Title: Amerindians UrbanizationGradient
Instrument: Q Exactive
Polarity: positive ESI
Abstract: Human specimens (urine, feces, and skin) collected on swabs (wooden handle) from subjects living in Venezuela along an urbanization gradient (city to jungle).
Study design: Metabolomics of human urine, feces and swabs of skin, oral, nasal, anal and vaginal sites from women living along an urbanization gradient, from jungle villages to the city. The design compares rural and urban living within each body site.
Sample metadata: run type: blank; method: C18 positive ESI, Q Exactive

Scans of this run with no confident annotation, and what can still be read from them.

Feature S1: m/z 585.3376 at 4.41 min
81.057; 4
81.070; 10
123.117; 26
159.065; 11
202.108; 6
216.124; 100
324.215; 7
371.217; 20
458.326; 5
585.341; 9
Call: Fragment formulas: 371.217 C18H31N2O6+, 216.124 C10H18NO4+, 159.065 C7H11O4+, 123.117 C9H15+. Ion formula probably C29H49N2O10+.

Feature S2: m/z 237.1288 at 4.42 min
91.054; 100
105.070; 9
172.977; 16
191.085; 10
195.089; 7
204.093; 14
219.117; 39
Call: Losses from the precursor: H2O to 219.117. Assigned ions: 219.117 C17H15+, 91.054 C7H7+. Likely formula C17H16O ([M+H]+, ion C17H17O+).
Chance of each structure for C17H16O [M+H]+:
- OCC1CC2c3ccccc3C1c1ccccc12, p=34%
- OC1CCC2c3ccccc3C1c1ccccc12, p=7%
- OC1CC2c3ccccc3C(C1)c1ccccc12, p=7%
- CC(O)C1c2ccccc2C=Cc2ccccc21, p=5%
- CC(O)C12CC(c3ccccc31)c1ccccc12, p=4%
- not listed, p=43%

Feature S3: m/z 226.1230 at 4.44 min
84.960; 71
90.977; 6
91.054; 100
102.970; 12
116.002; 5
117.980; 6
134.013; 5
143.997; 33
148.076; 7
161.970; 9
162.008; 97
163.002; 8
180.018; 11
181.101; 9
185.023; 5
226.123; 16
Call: Main product ions: 181.101 C14H13+, 91.054 C7H7+. Ion formula probably C15H16NO+. Much of the strong signal is not assigned to this ion.

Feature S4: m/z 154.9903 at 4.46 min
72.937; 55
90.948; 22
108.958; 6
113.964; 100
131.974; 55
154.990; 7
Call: Reads as inorganic or metal-containing ion.

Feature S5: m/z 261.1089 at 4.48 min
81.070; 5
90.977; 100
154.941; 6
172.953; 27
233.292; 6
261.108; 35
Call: Reads as inorganic or metal-containing ion.

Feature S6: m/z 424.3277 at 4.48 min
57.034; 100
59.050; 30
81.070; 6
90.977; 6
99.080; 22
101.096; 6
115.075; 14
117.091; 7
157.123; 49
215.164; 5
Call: Fragments: 157.123 C9H17O2+, 57.034 C3H5O+. Tentatively C=CCOCC(C)OCC(C)OCC(C)OCC(C)OCC(C)OCC(C)O (C21H42O7, [M+NH4]+). Class: Organooxygen compounds.
Chance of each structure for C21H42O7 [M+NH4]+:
- C=CCOCC(C)OCC(C)OCC(C)OCC(C)OCC(C)OCC(C)O, p=61%
- C=CCOC(C)COC(C)COC(C)COC(C)COC(C)COC(C)CO (in silico), p=3%
- not listed, p=36%

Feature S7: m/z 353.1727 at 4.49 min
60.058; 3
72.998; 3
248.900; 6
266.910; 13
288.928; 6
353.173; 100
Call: Ion formula probably C20H26NaO4+.

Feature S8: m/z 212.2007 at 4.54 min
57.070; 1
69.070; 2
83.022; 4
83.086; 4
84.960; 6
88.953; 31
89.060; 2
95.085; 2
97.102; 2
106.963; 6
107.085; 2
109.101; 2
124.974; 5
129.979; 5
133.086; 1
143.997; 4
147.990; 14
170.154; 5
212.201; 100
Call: Losses from the precursor: C3H6 to 170.154. Peaks explained: 170.154 C10H20NO+, 107.085 C8H11+, 83.086 C6H11+. Likely formula C13H25NO ([M+H]+, ion C13H26NO+).
